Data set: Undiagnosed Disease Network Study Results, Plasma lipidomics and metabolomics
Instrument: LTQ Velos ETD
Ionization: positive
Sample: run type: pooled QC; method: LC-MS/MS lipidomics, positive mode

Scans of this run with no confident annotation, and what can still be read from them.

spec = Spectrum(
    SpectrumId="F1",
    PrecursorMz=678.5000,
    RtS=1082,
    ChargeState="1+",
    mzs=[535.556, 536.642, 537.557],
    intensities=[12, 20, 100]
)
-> Likely inorganic or metal-containing ion.

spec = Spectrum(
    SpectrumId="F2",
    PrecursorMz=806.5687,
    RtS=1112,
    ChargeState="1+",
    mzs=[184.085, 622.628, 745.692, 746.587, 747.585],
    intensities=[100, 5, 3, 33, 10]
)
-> Ion formula probably C46H81NO8P+.

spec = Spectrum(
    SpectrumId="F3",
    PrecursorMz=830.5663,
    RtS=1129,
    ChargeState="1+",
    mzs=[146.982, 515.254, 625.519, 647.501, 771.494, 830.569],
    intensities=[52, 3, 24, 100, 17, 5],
    ann=["C2H5NaO4P+", "", "", "", "C43H73NaO8P+ (C3H9N lost)", "C46H82NNaO8P+ (precursor)"]
)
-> C46H82NNaO8P+; most likely C46H82NO8P as [M+Na]+. No structure assigned. Likely class: Glycerophospholipids.

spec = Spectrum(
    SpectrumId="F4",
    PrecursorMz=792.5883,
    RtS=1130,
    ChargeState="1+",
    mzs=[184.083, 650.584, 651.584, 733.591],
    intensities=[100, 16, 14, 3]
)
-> Ion formula probably C46H83NO7P+.

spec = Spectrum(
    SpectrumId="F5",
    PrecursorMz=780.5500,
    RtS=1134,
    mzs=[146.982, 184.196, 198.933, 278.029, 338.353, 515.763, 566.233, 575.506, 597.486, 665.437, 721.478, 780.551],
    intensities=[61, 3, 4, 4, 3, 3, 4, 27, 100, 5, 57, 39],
    ann=["C2H5NaO4P+", "", "", "", "", "", "", "", "", "", "C39H71NaO8P+ (C3H9N lost)", "C42H80NNaO8P+ (precursor)"]
)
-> C42H80NNaO8P+; most likely C42H80NO8P as [M+Na]+. No structure assigned. Likely class: Glycerophospholipids.

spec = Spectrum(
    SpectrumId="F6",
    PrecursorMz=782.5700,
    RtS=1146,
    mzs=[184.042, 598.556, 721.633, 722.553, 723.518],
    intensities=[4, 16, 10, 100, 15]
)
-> Ion formula probably C44H81NO8P+. This scan alone may not settle the call.

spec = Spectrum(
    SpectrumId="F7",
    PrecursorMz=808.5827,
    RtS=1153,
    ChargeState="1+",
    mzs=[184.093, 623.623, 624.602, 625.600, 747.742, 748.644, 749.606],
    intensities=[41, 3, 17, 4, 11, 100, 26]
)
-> Ion formula probably C46H83NO8P+. This scan alone may not settle the call. Some main peaks are unassigned, so the spectrum may be mixed.

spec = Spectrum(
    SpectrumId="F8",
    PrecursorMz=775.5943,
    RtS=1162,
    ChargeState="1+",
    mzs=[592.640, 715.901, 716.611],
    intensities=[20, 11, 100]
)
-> Ion formula probably C42H84N2O8P+. This scan alone may not settle the call.

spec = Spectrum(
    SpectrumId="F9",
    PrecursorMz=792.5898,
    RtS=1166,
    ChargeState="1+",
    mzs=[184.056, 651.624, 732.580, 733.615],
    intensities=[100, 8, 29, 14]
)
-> Ion formula probably C46H83NO7P+. This scan alone may not settle the call.

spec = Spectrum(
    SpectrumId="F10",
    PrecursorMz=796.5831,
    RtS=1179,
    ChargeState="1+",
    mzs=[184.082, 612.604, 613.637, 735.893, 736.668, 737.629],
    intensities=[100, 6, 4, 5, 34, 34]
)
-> The ion is C45H83NO8P+. This scan alone may not settle the call.

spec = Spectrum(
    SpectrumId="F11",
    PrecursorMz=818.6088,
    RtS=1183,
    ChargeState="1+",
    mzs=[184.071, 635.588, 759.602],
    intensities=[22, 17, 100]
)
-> Ion formula probably C48H85NO7P+. This scan alone may not settle the call.

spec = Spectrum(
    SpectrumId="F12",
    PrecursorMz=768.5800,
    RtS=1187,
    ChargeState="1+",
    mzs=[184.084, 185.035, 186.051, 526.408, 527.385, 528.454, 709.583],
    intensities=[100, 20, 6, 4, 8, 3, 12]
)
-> Ion formula probably C44H81NO7P+. What was isolated is the M+2 isotope of that ion.

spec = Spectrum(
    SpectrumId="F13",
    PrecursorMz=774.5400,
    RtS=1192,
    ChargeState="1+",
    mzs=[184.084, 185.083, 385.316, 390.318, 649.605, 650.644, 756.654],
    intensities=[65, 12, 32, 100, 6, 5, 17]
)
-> Ion formula probably C45H77NO7P+. This scan alone may not settle the call.

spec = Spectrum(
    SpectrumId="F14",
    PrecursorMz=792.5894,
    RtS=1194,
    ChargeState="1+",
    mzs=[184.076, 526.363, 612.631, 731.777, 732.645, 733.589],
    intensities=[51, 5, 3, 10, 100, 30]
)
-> Ion formula probably C46H83NO7P+. This scan alone may not settle the call. Some main peaks are unassigned, so the spectrum may be mixed.

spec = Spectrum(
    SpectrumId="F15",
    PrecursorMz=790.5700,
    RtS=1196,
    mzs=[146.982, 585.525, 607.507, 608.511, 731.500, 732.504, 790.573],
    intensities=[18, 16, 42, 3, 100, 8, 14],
    ann=["C2H5NaO4P+", "", "", "", "C41H73NaO7P+ (C3H9N lost)", "", "C44H82NNaO7P+ (precursor)"]
)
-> C44H82NNaO7P+; most likely C44H82NO7P as [M+Na]+. No structure assigned. Likely class: Glycerophospholipids.
